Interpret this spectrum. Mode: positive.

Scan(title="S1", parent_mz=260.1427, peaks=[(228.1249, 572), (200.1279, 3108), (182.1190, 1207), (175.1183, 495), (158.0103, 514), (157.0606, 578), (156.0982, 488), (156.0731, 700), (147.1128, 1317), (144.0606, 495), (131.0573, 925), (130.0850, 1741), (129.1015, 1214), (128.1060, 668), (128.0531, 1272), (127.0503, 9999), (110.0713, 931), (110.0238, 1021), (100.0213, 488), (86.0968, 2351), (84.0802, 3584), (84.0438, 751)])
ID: By mass alone: 147.1128 C6H15N2O2+, 127.0503 C5H7N2O2+, 110.0713 C5H8N3+, 86.0968 C5H12N+, 84.0802 C5H10N+, 84.0438 C4H6NO+. Commonly read as 86.0968 (leucine or isoleucine immonium), 84.0802 (lysine or pipecolate immonium), though other structures fit. Observed at 0.5 min.

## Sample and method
Organism: Acinonyx jubatus
MS platform: maXis
Preparation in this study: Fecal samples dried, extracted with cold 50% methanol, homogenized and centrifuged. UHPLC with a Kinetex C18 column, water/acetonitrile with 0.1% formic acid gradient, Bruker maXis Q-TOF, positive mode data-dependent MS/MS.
Extract: 50% methanol
Treatment: beef-only diet
Material: feces
Method: C18 UHPLC, maXis Q-TOF, positive mode
Project: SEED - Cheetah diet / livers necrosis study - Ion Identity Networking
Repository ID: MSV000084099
